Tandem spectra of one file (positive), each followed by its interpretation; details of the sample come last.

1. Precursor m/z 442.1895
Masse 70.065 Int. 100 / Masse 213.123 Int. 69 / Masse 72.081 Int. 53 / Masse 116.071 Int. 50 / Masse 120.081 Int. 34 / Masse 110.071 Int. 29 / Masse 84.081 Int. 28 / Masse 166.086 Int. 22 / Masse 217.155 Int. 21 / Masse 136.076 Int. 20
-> By mass alone: 120.081 C8H10N+, 116.071 C5H10NO2+, 84.081 C5H10N+, 72.081 C4H10N+, 70.065 C4H8N+. Commonly read as 120.081 (phenylalanine immonium), 84.081 (lysine or pipecolate immonium), 70.065 (proline immonium), though other structures fit. No confident formula. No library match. It comes off at 0.5 min.

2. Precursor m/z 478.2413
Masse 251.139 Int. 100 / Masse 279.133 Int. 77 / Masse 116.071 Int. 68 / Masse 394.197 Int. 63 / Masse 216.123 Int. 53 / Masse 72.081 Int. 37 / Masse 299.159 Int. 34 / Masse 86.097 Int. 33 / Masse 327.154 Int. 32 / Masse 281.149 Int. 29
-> By mass alone: 116.071 C5H10NO2+, 86.097 C5H12N+, 72.081 C4H10N+. Commonly read as 86.097 (leucine or isoleucine immonium), though other structures fit. No confident formula. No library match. It comes off at 0.6 min.

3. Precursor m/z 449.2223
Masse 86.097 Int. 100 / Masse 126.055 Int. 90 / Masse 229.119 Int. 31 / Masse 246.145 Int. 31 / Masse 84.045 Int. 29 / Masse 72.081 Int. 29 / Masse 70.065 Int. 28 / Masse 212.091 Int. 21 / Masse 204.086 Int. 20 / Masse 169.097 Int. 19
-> Neutral losses: C8H13NO5 to 246.145. By mass alone: 86.097 C5H12N+, 84.045 C4H6NO+, 72.081 C4H10N+, 70.065 C4H8N+. Commonly read as 86.097 (leucine or isoleucine immonium), 84.045 (glutamate or glutamine fragment), 70.065 (proline immonium), though other structures fit. No confident formula. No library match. It comes off at 0.7 min.

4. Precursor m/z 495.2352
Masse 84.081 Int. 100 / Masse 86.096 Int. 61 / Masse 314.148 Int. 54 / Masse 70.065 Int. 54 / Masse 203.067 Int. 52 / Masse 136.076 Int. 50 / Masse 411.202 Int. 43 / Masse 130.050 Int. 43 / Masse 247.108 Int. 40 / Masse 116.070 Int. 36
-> By mass alone: 130.050 C5H8NO3+, 116.070 C5H10NO2+, 86.096 C5H12N+, 84.081 C5H10N+, 70.065 C4H8N+. Commonly read as 86.096 (leucine or isoleucine immonium), 84.081 (lysine or pipecolate immonium), 70.065 (proline immonium), though other structures fit. No confident formula. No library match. It comes off at 0.8 min.

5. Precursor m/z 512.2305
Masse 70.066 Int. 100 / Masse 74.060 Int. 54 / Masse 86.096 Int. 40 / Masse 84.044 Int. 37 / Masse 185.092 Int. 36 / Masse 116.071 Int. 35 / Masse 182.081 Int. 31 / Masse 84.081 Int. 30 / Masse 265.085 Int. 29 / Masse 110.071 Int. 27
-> By mass alone: 116.071 C5H10NO2+, 86.096 C5H12N+, 84.081 C5H10N+, 84.044 C4H6NO+, 74.060 C3H8NO+, 70.066 C4H8N+. Commonly read as 86.096 (leucine or isoleucine immonium), 84.081 (lysine or pipecolate immonium), 84.044 (glutamate or glutamine fragment), though other structures fit. No confident formula. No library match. It comes off at 0.8 min.

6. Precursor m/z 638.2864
Masse 247.129 Int. 100 <C10H19N2O5+> / Masse 126.055 Int. 92 <C6H8NO2+> / Masse 186.076 Int. 80 <C8H12NO4+> / Masse 204.086 Int. 69 <C8H14NO5+> / Masse 144.066 Int. 66 <C6H10NO3+> / Masse 138.055 Int. 62 <C7H8NO2+> / Masse 171.076 Int. 48 <C7H11N2O3+> / Masse 60.045 Int. 46 <C2H6NO+> / Masse 84.044 Int. 40 <C4H6NO+> / Masse 116.071 Int. 38 <C5H10NO2+>
-> Best ion formula, uncertain: C25H44N5O14+. It comes off at 1.0 min.
Chance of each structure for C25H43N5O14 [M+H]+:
  CC(=O)NC1C(O)OC(CO)C(O)C1OC(C)C(=O)NC(C)C(=O)NC(CCC(N)=O)C(=O)NC(C)C(=O)OCC(O)CO, p=0.07
  CC(=O)NC1C(OC(C)C(N)C(=O)NC(CO)C(=O)NC(CC(=O)O)C(=O)NC(CC(C)C)C(=O)O)OC(CO)C(O)C1O (in silico), p=0.05
  something else, p=0.88

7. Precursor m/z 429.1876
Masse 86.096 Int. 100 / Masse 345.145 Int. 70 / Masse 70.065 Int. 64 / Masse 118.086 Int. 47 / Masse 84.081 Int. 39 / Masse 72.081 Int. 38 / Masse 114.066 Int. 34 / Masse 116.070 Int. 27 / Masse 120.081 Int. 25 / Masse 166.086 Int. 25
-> By mass alone: 120.081 C8H10N+, 118.086 C5H12NO2+, 116.070 C5H10NO2+, 86.096 C5H12N+, 84.081 C5H10N+, 72.081 C4H10N+, 70.065 C4H8N+. Commonly read as 120.081 (phenylalanine immonium), 86.096 (leucine or isoleucine immonium), 84.081 (lysine or pipecolate immonium), though other structures fit. No confident formula. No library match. It comes off at 1.1 min.

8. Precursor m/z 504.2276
Masse 86.097 Int. 100 <C5H12N+> / Masse 72.081 Int. 36 <C4H10N+> / Masse 70.065 Int. 33 <C4H8N+> / Masse 201.123 Int. 28 <C9H17N2O3+> / Masse 84.045 Int. 22 <C4H6NO+> / Masse 260.088 Int. 20 <C9H14N3O6+> / Masse 130.050 Int. 18 <C5H8NO3+> / Masse 102.055 Int. 16 <C4H8NO2+> / Masse 101.071 Int. 16 <C4H9N2O+> / Masse 245.076 Int. 14 <C9H13N2O6+>
-> Best ion formula, uncertain: C20H34N5O10+. It comes off at 1.1 min.

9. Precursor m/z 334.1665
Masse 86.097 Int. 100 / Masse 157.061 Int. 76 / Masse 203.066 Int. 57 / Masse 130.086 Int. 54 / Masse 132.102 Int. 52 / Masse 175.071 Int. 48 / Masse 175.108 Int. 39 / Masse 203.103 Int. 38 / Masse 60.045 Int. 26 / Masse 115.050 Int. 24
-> By mass alone: 86.097 C5H12N+, 60.045 C2H6NO+. Commonly read as 86.097 (leucine or isoleucine immonium), though other structures fit. No confident formula. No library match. It comes off at 1.2 min.

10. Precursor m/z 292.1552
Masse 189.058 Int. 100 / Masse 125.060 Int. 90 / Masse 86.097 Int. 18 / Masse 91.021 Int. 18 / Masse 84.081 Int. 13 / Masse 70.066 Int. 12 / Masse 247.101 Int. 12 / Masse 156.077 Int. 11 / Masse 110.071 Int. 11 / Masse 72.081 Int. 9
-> By mass alone: 86.097 C5H12N+, 84.081 C5H10N+, 72.081 C4H10N+, 70.066 C4H8N+. Commonly read as 86.097 (leucine or isoleucine immonium), though other structures fit. Formula candidates: C16H22NO4+ (78% of fragment height). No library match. It comes off at 1.2 min.

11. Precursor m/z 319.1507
Masse 144.102 Int. 100 <C7H14NO2+> / Masse 148.060 Int. 75 <C5H10NO4+> / Masse 86.097 Int. 66 <C5H12N+> / Masse 72.081 Int. 51 <C4H10N+> / Masse 84.081 Int. 41 <C5H10N+> / Masse 70.065 Int. 27 <C4H8N+> / Masse 130.050 Int. 25 <C5H8NO3+> / Masse 130.086 Int. 25 <C6H12NO2+> / Masse 141.066 Int. 23 <C6H9N2O2+> / Masse 84.044 Int. 21 <C4H6NO+>
-> Best ion formula, uncertain: C13H23N2O7+. Class: Carboxylic acids and derivatives. It comes off at 1.3 min.

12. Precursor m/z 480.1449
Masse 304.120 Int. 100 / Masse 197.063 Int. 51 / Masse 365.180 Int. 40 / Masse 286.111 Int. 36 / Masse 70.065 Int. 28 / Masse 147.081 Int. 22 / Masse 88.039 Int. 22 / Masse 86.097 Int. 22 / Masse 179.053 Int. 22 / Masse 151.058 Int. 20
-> By mass alone: 88.039 C3H6NO2+, 86.097 C5H12N+, 70.065 C4H8N+. Commonly read as 86.097 (leucine or isoleucine immonium), 70.065 (proline immonium), though other structures fit. Formula candidates: C24H27NNaO6S+ (100% of fragment height). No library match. It comes off at 1.3 min.

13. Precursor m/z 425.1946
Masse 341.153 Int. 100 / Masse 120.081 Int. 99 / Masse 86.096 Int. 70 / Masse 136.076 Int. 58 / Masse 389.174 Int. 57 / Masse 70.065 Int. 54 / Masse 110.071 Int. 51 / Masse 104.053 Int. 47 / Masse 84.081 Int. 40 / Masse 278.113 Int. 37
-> Neutral losses: 2 H2O to 389.174. By mass alone: 120.081 C8H10N+, 86.096 C5H12N+, 84.081 C5H10N+, 70.065 C4H8N+. Commonly read as 120.081 (phenylalanine immonium), 86.096 (leucine or isoleucine immonium), 84.081 (lysine or pipecolate immonium), though other structures fit. No confident formula. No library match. It comes off at 1.4 min.

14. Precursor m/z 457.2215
Masse 70.065 Int. 100 <C4H8N+> / Masse 373.176 Int. 87 <C20H25N2O5+ (loss of CH8O4)> / Masse 86.097 Int. 48 <C5H12N+> / Masse 136.076 Int. 39 <C8H10NO+> / Masse 208.060 Int. 36 <C10H10NO4+> / Masse 110.071 Int. 26 / Masse 116.071 Int. 25 <C5H10NO2+> / Masse 84.045 Int. 23 <C4H6NO+> / Masse 374.179 Int. 22 / Masse 120.080 Int. 22 <C8H10N+>
-> Likely formula C21H32N2O9 ([M+H]+, ion C21H33N2O9+). It comes off at 1.4 min.

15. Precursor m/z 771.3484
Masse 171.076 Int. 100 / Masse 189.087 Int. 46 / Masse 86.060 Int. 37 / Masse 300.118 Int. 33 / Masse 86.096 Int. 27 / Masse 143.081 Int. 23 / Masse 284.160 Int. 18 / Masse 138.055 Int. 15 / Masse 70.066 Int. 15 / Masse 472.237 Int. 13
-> By mass alone: 86.096 C5H12N+, 86.060 C4H8NO+, 70.066 C4H8N+. Commonly read as 86.096 (leucine or isoleucine immonium), 70.066 (proline immonium), though other structures fit. No confident formula. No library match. It comes off at 1.5 min.

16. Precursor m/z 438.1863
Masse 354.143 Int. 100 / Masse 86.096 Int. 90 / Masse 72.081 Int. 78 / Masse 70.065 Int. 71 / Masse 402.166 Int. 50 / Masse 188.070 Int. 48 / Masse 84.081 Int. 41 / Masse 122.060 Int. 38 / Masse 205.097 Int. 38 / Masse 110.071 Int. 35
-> Neutral losses: 2 H2O to 402.166. By mass alone: 86.096 C5H12N+, 84.081 C5H10N+, 72.081 C4H10N+, 70.065 C4H8N+. Commonly read as 86.096 (leucine or isoleucine immonium), 84.081 (lysine or pipecolate immonium), 70.065 (proline immonium), though other structures fit. Formula candidates: C20H28N3O8+ (100% of fragment height). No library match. It comes off at 1.5 min.

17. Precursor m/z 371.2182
Masse 323.196 Int. 100 <C17H27N2O4+ (loss of CH4O2)> / Masse 86.097 Int. 89 <C5H12N+> / Masse 164.107 Int. 80 <C10H14NO+> / Masse 70.065 Int. 53 <C4H8N+> / Masse 147.044 Int. 45 <C9H7O2+> / Masse 324.196 Int. 31 / Masse 84.081 Int. 28 <C5H10N+> / Masse 212.128 Int. 27 <C11H18NO3+> / Masse 210.112 Int. 23 <C11H16NO3+> / Masse 277.191 Int. 23 <C16H25N2O2+ (loss of C2H6O4)>
-> Best ion formula, uncertain: C18H31N2O6+. It comes off at 1.8 min.

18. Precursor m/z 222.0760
Masse 147.044 Int. 100 <C9H7O2+ (loss of C2H5NO2)> / Masse 148.047 Int. 12 / Masse 176.071 Int. 10 <C10H10NO2+ (loss of CH2O2)> / Masse 119.049 Int. 8 <C8H7O+> / Masse 130.065 Int. 5 <C9H8N+ (loss of C2H4O4)>
-> [M+H]+ of C11H11NO4; best candidate, uncertain: 2-[[(E)-3-(4-hydroxyphenyl)prop-2-enoyl]amino]acetic acid, O=C(O)CNC(=O)C=Cc1ccc(O)cc1. It comes off at 1.8 min.
Chance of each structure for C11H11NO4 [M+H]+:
  2-[[(E)-3-(4-hydroxyphenyl)prop-2-enoyl]amino]acetic acid, O=C(O)CNC(=O)C=Cc1ccc(O)cc1, p=0.64
  something else, p=0.36

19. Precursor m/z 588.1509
Masse 181.049 Int. 100 <C9H9O4+> / Masse 86.097 Int. 21 / Masse 70.065 Int. 13 / Masse 182.053 Int. 9 / Masse 72.081 Int. 9 / Masse 84.081 Int. 5 / Masse 461.129 Int. 5 <C19H25O13+> / Masse 588.156 Int. 4 <precursor> / Masse 116.071 Int. 4 / Masse 120.081 Int. 4
-> Best ion formula, uncertain: C24H30NO16+. It comes off at 1.8 min.

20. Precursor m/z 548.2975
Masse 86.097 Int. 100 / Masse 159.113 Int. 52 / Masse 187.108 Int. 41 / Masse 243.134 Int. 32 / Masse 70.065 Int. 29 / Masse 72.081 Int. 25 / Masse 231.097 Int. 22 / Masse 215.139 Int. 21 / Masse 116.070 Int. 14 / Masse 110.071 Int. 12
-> By mass alone: 116.070 C5H10NO2+, 86.097 C5H12N+, 72.081 C4H10N+, 70.065 C4H8N+. Commonly read as 86.097 (leucine or isoleucine immonium), 70.065 (proline immonium), though other structures fit. No confident formula. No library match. It comes off at 1.8 min.

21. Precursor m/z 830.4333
Masse 207.065 Int. 100 / Masse 101.071 Int. 79 <C4H9N2O+> / Masse 86.097 Int. 57 <C5H12N+> / Masse 216.098 Int. 50 <C8H14N3O4+> / Masse 84.045 Int. 41 <C4H6NO+> / Masse 84.081 Int. 38 <C5H10N+> / Masse 344.157 Int. 37 / Masse 105.066 Int. 36 <C3H9N2O2+> / Masse 175.039 Int. 28 <C10H7O3+> / Masse 70.065 Int. 28 <C4H8N+>
-> Likely formula C34H59N11O13 ([M+H]+, ion C34H60N11O13+). It comes off at 2.1 min.

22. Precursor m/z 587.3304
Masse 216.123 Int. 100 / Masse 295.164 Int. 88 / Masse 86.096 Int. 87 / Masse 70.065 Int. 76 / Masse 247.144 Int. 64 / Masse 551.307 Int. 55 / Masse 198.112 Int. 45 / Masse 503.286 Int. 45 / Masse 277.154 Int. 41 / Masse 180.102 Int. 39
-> Neutral losses: 2 H2O to 551.307. By mass alone: 86.096 C5H12N+, 70.065 C4H8N+. Commonly read as 86.096 (leucine or isoleucine immonium), 70.065 (proline immonium), though other structures fit. Formula candidates: C32H47N2O8+ (94% of fragment height). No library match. It comes off at 2.2 min.

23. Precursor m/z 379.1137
Masse 187.144 Int. 100 / Masse 86.097 Int. 48 <C5H12N+> / Masse 215.139 Int. 21 / Masse 130.065 Int. 17 <C9H8N+> / Masse 101.071 Int. 17 <C4H9N2O+> / Masse 333.108 Int. 17 <C16H17N2O6+ (loss of CH2O2)> / Masse 84.081 Int. 16 <C5H10N+> / Masse 70.065 Int. 16 <C4H8N+> / Masse 72.081 Int. 15 <C4H10N+> / Masse 120.081 Int. 15 <C8H10N+>
-> Likely formula C17H18N2O8 ([M+H]+, ion C17H19N2O8+). Class: Carboxylic acids and derivatives. A better scan would help confirm this. It comes off at 2.3 min.
Chance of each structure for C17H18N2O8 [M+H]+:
  NC(Cc1c[nH]c2ccccc12)C(=O)OC(=O)CC(O)(CC(=O)O)C(=O)O, p=0.05
  O=C(O)CC(O)(CC(=O)O)C(=O)NC(Cc1c[nH]c2ccccc12)C(=O)O (in silico), p=0.05
  O=C(O)CC(O)(CC(=O)NC(Cc1c[nH]c2ccccc12)C(=O)O)C(=O)O (in silico), p=0.04
  something else, p=0.86

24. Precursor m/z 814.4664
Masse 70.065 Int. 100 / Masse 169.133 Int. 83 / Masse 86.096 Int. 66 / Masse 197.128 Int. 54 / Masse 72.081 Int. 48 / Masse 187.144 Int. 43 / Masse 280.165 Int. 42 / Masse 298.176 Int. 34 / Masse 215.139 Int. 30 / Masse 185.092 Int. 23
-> By mass alone: 86.096 C5H12N+, 72.081 C4H10N+, 70.065 C4H8N+. Commonly read as 86.096 (leucine or isoleucine immonium), 70.065 (proline immonium), though other structures fit. No confident formula. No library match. It comes off at 2.4 min.

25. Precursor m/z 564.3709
Masse 86.097 Int. 100 / Masse 89.060 Int. 87 <C4H9O2+> / Masse 120.081 Int. 80 / Masse 133.086 Int. 56 <C6H13O3+> / Masse 70.065 Int. 54 / Masse 72.081 Int. 52 / Masse 185.165 Int. 36 / Masse 213.159 Int. 30 / Masse 352.150 Int. 24 / Masse 148.061 Int. 23
-> Best ion formula, uncertain: C28H54NO10+. This spectrum alone may not be enough to confirm it. It comes off at 2.5 min.

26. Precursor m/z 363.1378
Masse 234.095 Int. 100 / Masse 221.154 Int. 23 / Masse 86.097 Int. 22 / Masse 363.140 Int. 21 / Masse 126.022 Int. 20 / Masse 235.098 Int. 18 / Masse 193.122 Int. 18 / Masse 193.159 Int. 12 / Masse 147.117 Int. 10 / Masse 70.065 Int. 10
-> Neutral losses: C5H7NO3 to 234.095. By mass alone: 147.117 C11H15+, 86.097 C5H12N+, 70.065 C4H8N+. Commonly read as 86.097 (leucine or isoleucine immonium), though other structures fit. Formula candidates: C18H23N2O4S+ (96% of fragment height). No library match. It comes off at 2.6 min.

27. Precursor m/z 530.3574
Masse 86.097 Int. 100 <C5H12N+> / Masse 256.165 Int. 15 <C12H22N3O3+> / Masse 187.144 Int. 13 <C9H19N2O2+> / Masse 215.139 Int. 13 <C10H19N2O3+> / Masse 70.065 Int. 12 <C4H8N+> / Masse 205.098 Int. 11 <C11H13N2O2+> / Masse 72.081 Int. 11 <C4H10N+> / Masse 199.180 Int. 11 <C11H23N2O+> / Masse 276.134 Int. 10 <C14H18N3O3+> / Masse 188.071 Int. 10 <C11H10NO2+>
-> Likely formula C25H47N5O7 ([M+H]+, ion C25H48N5O7+). A better scan would help confirm this. It comes off at 2.6 min.

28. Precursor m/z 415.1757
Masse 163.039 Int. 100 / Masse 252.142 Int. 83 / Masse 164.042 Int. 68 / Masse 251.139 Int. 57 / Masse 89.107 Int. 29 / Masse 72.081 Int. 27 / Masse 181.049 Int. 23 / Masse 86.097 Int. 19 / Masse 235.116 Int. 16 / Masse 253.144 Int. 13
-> By mass alone: 89.107 C4H13N2+, 86.097 C5H12N+, 72.081 C4H10N+. Commonly read as 86.097 (leucine or isoleucine immonium), though other structures fit. No confident formula. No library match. It comes off at 2.7 min.

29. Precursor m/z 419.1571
Masse 419.158 Int. 100 <precursor> / Masse 130.050 Int. 15 <C5H8NO3+> / Masse 86.097 Int. 8 <C5H12N+> / Masse 84.081 Int. 5 <C5H10N+> / Masse 70.065 Int. 4 <C4H8N+> / Masse 120.081 Int. 4 <C8H10N+> / Masse 84.045 Int. 4 <C4H6NO+> / Masse 72.081 Int. 4 <C4H10N+> / Masse 88.040 Int. 4 <C3H6NO2+> / Masse 107.085 Int. 4 <C8H11+>
-> [M+Na]+ of C22H24N2O5; best candidate, uncertain: O=C(C=Cc1ccc(O)cc1)NCCCCNC(=O)C=Cc1ccc(O)c(O)c1. This ion alone may not settle the call. It comes off at 2.9 min.

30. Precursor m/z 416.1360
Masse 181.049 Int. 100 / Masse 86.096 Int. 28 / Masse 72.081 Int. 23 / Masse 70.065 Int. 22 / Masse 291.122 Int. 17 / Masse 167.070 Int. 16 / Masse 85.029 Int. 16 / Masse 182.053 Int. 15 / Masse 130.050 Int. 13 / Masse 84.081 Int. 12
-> By mass alone: 130.050 C5H8NO3+, 86.096 C5H12N+, 85.029 C4H5O2+, 84.081 C5H10N+, 72.081 C4H10N+, 70.065 C4H8N+. Commonly read as 86.096 (leucine or isoleucine immonium), 70.065 (proline immonium), though other structures fit. Formula candidates: C21H22NO8+ (91% of fragment height). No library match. It comes off at 2.9 min.

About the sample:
Organism or sample type: Mus musculus
Instrument: Q Exactive
Preparation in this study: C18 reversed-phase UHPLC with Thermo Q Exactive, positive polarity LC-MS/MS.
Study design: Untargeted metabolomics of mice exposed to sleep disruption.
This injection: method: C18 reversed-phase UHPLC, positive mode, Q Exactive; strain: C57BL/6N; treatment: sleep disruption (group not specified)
Study: ONR MouseStudy
